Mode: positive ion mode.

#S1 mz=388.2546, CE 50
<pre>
1) 56.965 / 528
2) 84.081 / 532
3) 85.028 / 1544 "C4H5O2+"
4) 87.044 / 564 "C4H7O2+"
5) 89.060 / 9999 "C4H9O2+"
6) 93.070 / 750 "C7H9+"
7) 105.070 / 455 "C8H9+"
8) 119.086 / 511 "C9H11+"
9) 120.081 / 502
10) 131.086 / 539 "C10H11+"
11) 132.068 / 631
12) 133.065 / 438 "C9H9O+"
13) 133.086 / 985 "C6H13O3+"
14) 148.112 / 756
15) 153.070 / 586 "C12H9+"
16) 160.087 / 748
17) 186.102 / 795
18) 188.118 / 3545
19) 199.999 / 426
20) 213.091 / 498
21) 232.108 / 875
22) 345.029 / 640
</pre>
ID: Likely Octaethylene glycol, OCCOCCOCCOCCOCCOCCOCCOCCO (C16H34O9, [M+NH4]+). Estimated probability 0.83.
Structure candidates for C16H34O9 [M+NH4]+, most likely first: 83% Octaethylene glycol, OCCOCCOCCOCCOCCOCCOCCOCCO; 17% other

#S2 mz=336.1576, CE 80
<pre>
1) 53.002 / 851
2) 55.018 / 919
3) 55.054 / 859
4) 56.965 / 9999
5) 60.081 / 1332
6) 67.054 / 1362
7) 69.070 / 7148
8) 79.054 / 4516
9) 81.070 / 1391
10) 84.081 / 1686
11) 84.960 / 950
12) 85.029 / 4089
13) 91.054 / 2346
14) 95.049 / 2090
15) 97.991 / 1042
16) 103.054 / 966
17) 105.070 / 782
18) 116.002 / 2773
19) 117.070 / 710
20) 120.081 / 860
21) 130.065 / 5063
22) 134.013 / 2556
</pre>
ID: Low-mass fragments fit 130.065 C9H8N+, 120.081 C8H10N+, 117.070 C9H9+, 105.070 C8H9+, 103.054 C8H7+, 95.049 C6H7O+, 91.054 C7H7+, 85.029 C4H5O2+, 84.081 C5H10N+, 81.070 C6H9+, 79.054 C6H7+, 69.070 C5H9+, 67.054 C5H7+, 60.081 C3H10N+, 55.054 C4H7+, 55.018 C3H3O+. Often a marker: 130.065 (indole methylene), 91.054 (benzyl or tropylium), 85.029 (the acylcarnitine marker); isomers are possible. Formula: undetermined. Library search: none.

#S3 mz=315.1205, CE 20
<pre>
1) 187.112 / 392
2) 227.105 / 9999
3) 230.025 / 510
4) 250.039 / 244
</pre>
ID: Tentative formulas, best first: C11H24O8P+ (score 0.31, explains 49%). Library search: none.

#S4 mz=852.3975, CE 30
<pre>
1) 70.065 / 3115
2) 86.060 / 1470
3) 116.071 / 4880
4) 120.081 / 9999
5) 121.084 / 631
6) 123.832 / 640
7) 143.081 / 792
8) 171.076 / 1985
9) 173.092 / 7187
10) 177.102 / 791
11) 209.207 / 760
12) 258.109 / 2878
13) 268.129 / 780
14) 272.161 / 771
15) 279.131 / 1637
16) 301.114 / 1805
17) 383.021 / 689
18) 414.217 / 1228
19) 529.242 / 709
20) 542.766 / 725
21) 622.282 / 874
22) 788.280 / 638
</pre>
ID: Low-mass fragments fit 173.092 C7H13N2O3+, 171.076 C7H11N2O3+, 143.081 C6H11N2O2+, 120.081 C8H10N+, 116.071 C5H10NO2+, 86.060 C4H8NO+, 70.065 C4H8N+. Often a marker: 120.081 (phenylalanine immonium), 70.065 (proline immonium); isomers are possible. Formula: undetermined. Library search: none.

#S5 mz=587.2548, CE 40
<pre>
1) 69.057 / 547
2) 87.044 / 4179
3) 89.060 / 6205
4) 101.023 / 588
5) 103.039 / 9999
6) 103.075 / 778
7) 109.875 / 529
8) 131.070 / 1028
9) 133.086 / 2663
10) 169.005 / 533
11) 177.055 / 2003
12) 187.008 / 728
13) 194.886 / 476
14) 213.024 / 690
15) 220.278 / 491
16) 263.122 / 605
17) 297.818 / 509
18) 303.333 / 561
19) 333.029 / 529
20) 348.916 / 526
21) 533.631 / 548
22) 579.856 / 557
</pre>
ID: Low-mass fragments fit 133.086 C6H13O3+, 131.070 C6H11O3+, 103.075 C5H11O2+, 103.039 C4H7O3+, 101.023 C4H5O3+, 89.060 C4H9O2+, 87.044 C4H7O2+. Often a marker: 133.086 (polyethylene glycol unit), 89.060 (polyethylene glycol unit); isomers are possible. Formula: undetermined. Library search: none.

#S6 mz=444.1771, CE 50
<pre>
1) 57.067 / 322
2) 70.029 / 438 "C3H4NO+"
3) 118.086 / 337
4) 120.081 / 9999 "C8H10N+"
5) 130.065 / 1622 "C9H8N+"
6) 131.034 / 318
7) 136.076 / 1487 "C8H10NO+"
8) 141.019 / 323
9) 165.055 / 309
10) 167.864 / 307
11) 168.985 / 307
12) 172.076 / 597 "C11H10NO+"
13) 176.070 / 401 "C10H10NO2+"
14) 178.923 / 331
15) 189.102 / 348
16) 205.133 / 376
17) 210.914 / 361
18) 218.081 / 381
19) 235.107 / 532 "C12H15N2O3+"
20) 299.874 / 298
21) 352.768 / 319
22) 371.438 / 427
</pre>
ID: Ion C22H26N3O7+, likely [M+H]+ of C22H25N3O7; structure open. Estimated probability 0.76.
Structure candidates for C22H25N3O7 [M+H]+, most likely first: 14% Asp-Phe-Tyr, NC(CC(=O)O)C(=O)NC(Cc1ccccc1)C(=O)NC(Cc1ccc(O)cc1)C(=O)O; 10% Phe-Asp-Tyr, NC(Cc1ccccc1)C(=O)NC(CC(=O)O)C(=O)NC(Cc1ccc(O)cc1)C(=O)O; 6% Phe-Tyr-Asp, NC(Cc1ccccc1)C(=O)NC(Cc1ccc(O)cc1)C(=O)NC(CC(=O)O)C(=O)O; 70% other

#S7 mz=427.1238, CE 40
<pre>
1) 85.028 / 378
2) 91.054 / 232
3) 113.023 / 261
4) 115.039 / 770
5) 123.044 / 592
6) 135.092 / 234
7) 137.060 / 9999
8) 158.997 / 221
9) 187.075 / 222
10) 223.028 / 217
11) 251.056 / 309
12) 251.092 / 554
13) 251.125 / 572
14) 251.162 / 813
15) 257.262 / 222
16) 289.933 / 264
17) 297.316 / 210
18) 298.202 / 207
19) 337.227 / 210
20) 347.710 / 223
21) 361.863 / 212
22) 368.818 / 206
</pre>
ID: Low-mass fragments fit 137.060 C8H9O2+, 123.044 C7H7O2+, 115.039 C5H7O3+. Formula: undetermined. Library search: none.

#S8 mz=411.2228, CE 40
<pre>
1) 59.049 / 1147 "C3H7O+"
2) 85.028 / 474 "C4H5O2+"
3) 87.044 / 7768 "C4H7O2+"
4) 89.060 / 6493 "C4H9O2+"
5) 103.039 / 9999 "C4H7O3+"
6) 103.075 / 485 "C5H11O2+"
7) 113.060 / 421 "C6H9O2+"
8) 118.971 / 706
9) 131.070 / 828 "C6H11O3+"
10) 133.086 / 1066 "C6H13O3+"
11) 136.075 / 983
12) 137.079 / 665
13) 175.075 / 997 "C11H11O2+"
14) 182.801 / 400
15) 207.852 / 454
16) 235.096 / 911
17) 251.050 / 460
18) 320.230 / 472
19) 363.361 / 417
20) 367.133 / 575
21) 381.314 / 423
22) 386.190 / 401
</pre>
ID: Ion C18H35O10+, likely [M+H]+ of C18H34O10; structure open. Estimated probability 0.86.
Structure candidates for C18H34O10 [M+H]+, most likely first: 15% O=C1COCCOCCOCCOCCOCCOCCOCCOCCO1 (in silico); 85% other

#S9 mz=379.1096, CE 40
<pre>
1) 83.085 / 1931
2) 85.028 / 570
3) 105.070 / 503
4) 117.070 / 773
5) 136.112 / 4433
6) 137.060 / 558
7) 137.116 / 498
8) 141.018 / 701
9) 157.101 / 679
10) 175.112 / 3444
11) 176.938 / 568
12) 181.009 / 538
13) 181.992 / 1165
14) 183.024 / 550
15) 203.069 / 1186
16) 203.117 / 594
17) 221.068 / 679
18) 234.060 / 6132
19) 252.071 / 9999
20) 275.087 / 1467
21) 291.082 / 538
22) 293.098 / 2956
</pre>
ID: Low-mass fragments fit 157.101 C12H13+, 136.112 C9H14N+, 117.070 C9H9+, 105.070 C8H9+, 85.028 C4H5O2+, 83.085 C6H11+. Formula: undetermined. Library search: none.

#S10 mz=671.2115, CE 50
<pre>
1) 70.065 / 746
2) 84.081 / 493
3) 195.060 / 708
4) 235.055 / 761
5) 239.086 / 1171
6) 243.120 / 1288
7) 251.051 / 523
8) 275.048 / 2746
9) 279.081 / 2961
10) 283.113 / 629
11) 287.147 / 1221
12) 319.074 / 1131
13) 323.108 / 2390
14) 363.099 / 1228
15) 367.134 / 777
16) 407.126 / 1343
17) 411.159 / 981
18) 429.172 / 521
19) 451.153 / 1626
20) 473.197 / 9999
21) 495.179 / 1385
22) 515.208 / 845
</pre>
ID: Losses from the precursor: C6H8O6 to 495.179. Low-mass fragments fit 70.065 C4H8N+. Formula: undetermined. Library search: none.

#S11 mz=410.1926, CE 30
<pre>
1) 86.096 / 716 "C5H12N+"
2) 89.059 / 340
3) 111.996 / 333
4) 124.092 / 329
5) 136.076 / 4924 "C8H10NO+"
6) 146.060 / 493 "C9H8NO+"
7) 205.097 / 542 "C11H13N2O2+"
8) 216.103 / 305
9) 219.147 / 341
10) 233.070 / 344
11) 233.093 / 476 "C12H13N2O3+"
12) 234.075 / 1036
13) 234.112 / 1454
14) 234.184 / 325
15) 251.103 / 9999 "C12H15N2O4+"
16) 252.973 / 334
17) 267.079 / 608
18) 300.880 / 354
19) 304.785 / 303
20) 386.914 / 398
</pre>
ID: [M+H]+ of C19H27N3O7; a weak lead is Asp-Tyr-Ile, CCC(C)C(NC(=O)C(Cc1ccc(O)cc1)NC(=O)C(N)CC(=O)O)C(=O)O or something close to it. Estimated probability 0.51.
Structure candidates for C19H27N3O7 [M+H]+, most likely first: 27% Asp-Tyr-Leu, CC(C)CC(NC(=O)C(Cc1ccc(O)cc1)NC(=O)C(N)CC(=O)O)C(=O)O; 17% Asp-Tyr-Ile, CCC(C)C(NC(=O)C(Cc1ccc(O)cc1)NC(=O)C(N)CC(=O)O)C(=O)O; 56% other

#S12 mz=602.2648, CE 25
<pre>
1) 85.029 / 204
2) 105.001 / 229
3) 122.027 / 9999 "C3H8NO2S+"
4) 237.165 / 606 "C18H21+"
5) 255.175 / 7026 "C18H23O+"
6) 273.186 / 335
7) 283.170 / 4001 "C19H23O2+"
8) 301.181 / 6078 "C19H25O3+"
9) 319.191 / 359
10) 333.152 / 306
11) 351.163 / 500 "C19H27O4S+"
12) 422.202 / 867 "C22H32NO5S+"
13) 440.211 / 1105 "C22H34NO6S+"
14) 513.216 / 861 "C25H37O9S+"
15) 602.265 / 440 "C28H44NO11S+ precursor"
</pre>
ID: Tentative composition C28H44NO11S+. Estimated probability 0.76.

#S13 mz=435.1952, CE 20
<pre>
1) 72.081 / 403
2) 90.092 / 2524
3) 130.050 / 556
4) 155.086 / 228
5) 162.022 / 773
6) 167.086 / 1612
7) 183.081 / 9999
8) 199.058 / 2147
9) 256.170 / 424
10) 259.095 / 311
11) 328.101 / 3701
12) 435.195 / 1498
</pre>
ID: Low-mass fragments fit 130.050 C5H8NO3+, 90.092 C4H12NO+. Tentative formulas, best first: C22H31N2O5S+ (score 0.31, explains 80%). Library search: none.

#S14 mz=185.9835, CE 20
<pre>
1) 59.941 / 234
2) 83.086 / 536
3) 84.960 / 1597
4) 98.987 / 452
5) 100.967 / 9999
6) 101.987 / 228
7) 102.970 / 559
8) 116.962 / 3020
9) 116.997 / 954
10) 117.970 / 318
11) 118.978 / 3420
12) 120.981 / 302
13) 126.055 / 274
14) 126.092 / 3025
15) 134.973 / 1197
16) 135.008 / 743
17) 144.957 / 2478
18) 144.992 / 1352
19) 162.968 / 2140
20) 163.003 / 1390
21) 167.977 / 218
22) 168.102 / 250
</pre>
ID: Likely inorganic or metal-containing ion. Estimated probability 0.80.

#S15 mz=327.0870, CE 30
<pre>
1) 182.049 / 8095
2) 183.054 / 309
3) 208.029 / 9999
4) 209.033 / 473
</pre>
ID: Composition C13H20NaO6S+; not identified further. Another ion of the same compound would help confirm this. Much of the strong signal is not assigned to this ion.

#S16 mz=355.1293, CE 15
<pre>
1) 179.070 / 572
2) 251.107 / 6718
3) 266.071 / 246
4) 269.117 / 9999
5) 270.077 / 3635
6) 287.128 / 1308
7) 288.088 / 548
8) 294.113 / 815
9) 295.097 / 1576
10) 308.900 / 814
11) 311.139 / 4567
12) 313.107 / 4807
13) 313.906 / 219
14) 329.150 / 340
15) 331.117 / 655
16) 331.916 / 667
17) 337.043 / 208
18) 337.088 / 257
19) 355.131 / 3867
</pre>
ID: Losses from the precursor: CO2 to 311.139. Tentative formulas, best first: C19H19N2O5+ (score 0.79, explains 71%). Top candidate: [M+H]+ of C19H18N2O5. Under C19H19N2O5+: fragments: 313.107 C18H17O5+, 311.139 C18H19N2O3+, 295.097 C18H15O4+, 294.113 C18H16NO3+, 287.128 C17H19O4+, 270.077 C15H12NO4+, 269.117 C17H17O3+, 251.107 C17H15O2+, 179.070 C10H11O3+. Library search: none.

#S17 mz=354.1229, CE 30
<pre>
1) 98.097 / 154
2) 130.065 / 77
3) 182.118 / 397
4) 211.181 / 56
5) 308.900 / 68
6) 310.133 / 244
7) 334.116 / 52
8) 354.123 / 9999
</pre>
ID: Losses from the precursor: HF to 334.116, CO2 to 310.133. Low-mass fragments fit 130.065 C9H8N+, 98.097 C6H12N+. Often a marker: 130.065 (indole methylene); isomers are possible. Formula: undetermined. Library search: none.

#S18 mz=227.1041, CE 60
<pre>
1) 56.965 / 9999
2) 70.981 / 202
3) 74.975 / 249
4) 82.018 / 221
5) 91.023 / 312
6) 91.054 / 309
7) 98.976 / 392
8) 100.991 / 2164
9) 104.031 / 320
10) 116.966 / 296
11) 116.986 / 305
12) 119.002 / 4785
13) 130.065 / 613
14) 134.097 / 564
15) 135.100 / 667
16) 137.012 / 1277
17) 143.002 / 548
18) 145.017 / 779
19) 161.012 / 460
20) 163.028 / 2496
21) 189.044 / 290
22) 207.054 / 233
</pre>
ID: Low-mass fragments fit 134.097 C9H12N+. Formula: undetermined. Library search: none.

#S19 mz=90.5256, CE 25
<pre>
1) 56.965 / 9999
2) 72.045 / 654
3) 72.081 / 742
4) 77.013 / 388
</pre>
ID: Formula: undetermined. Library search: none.

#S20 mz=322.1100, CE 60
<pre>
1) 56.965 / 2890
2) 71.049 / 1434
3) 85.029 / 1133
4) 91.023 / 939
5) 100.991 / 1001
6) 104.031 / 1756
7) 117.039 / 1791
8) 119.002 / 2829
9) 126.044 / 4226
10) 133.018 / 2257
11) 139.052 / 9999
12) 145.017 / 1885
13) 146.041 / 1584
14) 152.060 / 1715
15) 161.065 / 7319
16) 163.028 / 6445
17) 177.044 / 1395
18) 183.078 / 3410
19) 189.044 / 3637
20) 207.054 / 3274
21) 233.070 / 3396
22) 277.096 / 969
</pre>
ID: Low-mass fragments fit 85.029 C4H5O2+, 71.049 C4H7O+. Formula: undetermined. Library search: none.

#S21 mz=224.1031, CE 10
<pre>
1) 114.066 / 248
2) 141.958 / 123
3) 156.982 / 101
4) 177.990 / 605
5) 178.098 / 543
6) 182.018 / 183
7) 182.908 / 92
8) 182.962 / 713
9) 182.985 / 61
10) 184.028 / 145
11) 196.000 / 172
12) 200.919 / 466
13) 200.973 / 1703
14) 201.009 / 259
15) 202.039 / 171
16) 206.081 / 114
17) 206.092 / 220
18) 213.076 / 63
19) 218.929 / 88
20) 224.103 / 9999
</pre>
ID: Tentative composition C10H14N3O3+.

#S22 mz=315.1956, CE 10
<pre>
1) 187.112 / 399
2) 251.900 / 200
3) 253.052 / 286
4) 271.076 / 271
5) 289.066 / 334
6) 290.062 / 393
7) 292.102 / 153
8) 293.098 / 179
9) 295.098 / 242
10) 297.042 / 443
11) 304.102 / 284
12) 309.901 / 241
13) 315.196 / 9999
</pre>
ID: Composition C20H27O3+; not identified further. A better scan would help confirm this.

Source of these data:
Species named by the depositors: Homo sapiens
Project: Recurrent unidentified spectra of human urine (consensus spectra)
